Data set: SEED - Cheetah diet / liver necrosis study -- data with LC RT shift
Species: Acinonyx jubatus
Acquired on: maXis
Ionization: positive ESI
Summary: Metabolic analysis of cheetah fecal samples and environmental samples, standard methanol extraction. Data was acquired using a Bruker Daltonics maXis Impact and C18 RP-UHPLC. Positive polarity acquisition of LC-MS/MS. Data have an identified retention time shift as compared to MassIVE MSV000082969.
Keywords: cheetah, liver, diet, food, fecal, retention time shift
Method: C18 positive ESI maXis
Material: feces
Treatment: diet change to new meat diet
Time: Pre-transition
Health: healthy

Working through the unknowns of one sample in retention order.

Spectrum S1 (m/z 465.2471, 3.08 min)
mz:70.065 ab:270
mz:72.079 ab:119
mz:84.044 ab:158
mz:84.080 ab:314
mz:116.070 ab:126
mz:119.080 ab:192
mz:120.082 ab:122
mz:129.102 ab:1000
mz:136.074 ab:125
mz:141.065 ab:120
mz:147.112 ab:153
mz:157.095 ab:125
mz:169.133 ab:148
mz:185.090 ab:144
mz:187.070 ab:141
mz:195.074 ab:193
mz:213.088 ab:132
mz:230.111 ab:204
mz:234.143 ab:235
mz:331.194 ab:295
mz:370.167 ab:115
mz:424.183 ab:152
Fragments with one fitting formula: 147.112 C6H15N2O2+, 141.065 C6H9N2O2+, 119.080 C4H11N2O2+, 116.070 C5H10NO2+, 84.080 C5H10N+, 84.044 C4H6NO+, 70.065 C4H8N+. Formula: undetermined. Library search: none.

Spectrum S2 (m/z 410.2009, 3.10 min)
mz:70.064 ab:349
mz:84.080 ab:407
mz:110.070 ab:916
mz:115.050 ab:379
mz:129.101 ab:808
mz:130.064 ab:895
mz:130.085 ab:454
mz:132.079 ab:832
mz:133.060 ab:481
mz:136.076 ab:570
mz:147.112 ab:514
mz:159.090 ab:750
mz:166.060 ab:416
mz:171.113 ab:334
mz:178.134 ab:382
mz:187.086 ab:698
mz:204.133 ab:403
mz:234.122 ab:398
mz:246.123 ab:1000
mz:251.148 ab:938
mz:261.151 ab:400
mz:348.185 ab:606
Fragments with one fitting formula: 159.090 C10H11N2+, 147.112 C6H15N2O2+, 136.076 C8H10NO+, 132.079 C9H10N+, 130.064 C9H8N+, 110.070 C5H8N3+, 84.080 C5H10N+. Formula: undetermined. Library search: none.

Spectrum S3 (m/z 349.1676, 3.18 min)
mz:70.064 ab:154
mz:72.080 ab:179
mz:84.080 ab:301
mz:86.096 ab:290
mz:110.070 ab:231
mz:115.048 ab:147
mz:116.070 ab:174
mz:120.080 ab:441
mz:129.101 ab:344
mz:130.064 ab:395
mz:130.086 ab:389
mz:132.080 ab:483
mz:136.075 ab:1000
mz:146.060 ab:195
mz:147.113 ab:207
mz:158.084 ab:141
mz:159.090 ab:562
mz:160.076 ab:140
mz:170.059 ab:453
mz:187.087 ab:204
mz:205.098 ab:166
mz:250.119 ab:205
Fragments with one fitting formula: 132.080 C9H10N+, 130.086 C6H12NO2+, 130.064 C9H8N+, 120.080 C8H10N+, 116.070 C5H10NO2+, 110.070 C5H8N3+, 86.096 C5H12N+, 84.080 C5H10N+, 72.080 C4H10N+, 70.064 C4H8N+. Formula: undetermined. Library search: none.

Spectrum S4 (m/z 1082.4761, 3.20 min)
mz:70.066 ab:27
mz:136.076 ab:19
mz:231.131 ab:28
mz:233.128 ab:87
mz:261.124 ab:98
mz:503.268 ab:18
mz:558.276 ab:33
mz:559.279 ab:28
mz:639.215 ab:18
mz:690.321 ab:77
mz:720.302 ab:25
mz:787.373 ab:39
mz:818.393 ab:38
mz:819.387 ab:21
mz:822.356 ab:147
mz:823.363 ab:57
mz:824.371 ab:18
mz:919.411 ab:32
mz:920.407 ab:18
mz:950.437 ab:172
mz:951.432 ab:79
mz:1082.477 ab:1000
Fragments with one fitting formula: 136.076 C8H10NO+, 70.066 C4H8N+. Formula: undetermined. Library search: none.

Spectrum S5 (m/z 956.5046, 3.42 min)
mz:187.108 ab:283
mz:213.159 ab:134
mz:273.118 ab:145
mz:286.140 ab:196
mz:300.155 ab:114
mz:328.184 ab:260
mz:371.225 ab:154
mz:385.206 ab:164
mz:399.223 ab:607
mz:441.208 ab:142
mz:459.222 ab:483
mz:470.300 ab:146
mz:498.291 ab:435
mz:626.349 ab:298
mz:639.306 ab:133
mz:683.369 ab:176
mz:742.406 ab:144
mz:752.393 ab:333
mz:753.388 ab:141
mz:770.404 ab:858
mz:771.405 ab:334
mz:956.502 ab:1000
Formula: undetermined. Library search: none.

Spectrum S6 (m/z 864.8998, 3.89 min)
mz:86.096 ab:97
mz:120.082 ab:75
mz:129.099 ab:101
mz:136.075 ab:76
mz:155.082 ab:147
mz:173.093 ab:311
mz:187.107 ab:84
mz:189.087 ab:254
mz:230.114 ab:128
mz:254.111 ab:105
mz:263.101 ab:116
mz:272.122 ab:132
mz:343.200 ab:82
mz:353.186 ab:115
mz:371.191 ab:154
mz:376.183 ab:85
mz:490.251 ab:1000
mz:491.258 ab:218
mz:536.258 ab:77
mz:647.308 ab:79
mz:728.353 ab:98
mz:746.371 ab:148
Fragments with one fitting formula: 86.096 C5H12N+. Formula: undetermined. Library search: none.

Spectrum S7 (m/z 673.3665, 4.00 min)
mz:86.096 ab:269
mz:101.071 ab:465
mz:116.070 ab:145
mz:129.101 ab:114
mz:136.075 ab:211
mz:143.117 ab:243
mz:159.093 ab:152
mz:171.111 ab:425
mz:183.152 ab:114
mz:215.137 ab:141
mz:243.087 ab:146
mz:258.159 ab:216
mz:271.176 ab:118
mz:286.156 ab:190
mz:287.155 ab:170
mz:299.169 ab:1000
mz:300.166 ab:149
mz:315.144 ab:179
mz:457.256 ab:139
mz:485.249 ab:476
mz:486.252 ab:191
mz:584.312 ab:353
Ion C32H49N8O8+, likely [M+H]+ of C32H48N8O8; structure open. Estimated probability 0.90.
Ranked candidates for C32H48N8O8 [M+H]+: CC(C)CC(NC(=O)CN)C(=O)NC(CCC(N)=O)C(=O)NC(Cc1c[nH]c2ccccc12)C(=O)NC(C(=O)NC(C)C(=O)O)C(C)C (in silico), p=10% | none of these, p=90%
Peaks: 86.096: C5H12N+ | 101.071: C4H9N2O+ | 116.070: C5H10NO2+ | 136.075: C8H10NO+ | 143.117: C7H15N2O+ | 258.159: C15H20N3O+ | 271.176: C12H23N4O3+ | 286.156: C18H22O3+•

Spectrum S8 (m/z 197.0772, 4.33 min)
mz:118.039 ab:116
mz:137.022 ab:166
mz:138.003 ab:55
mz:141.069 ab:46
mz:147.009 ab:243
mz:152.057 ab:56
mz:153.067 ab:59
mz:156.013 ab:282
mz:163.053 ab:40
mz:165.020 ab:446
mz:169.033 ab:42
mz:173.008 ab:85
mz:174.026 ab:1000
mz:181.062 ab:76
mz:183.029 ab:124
Fragments with one fitting formula: 118.039 C6H4N3+. Formula: undetermined. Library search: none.
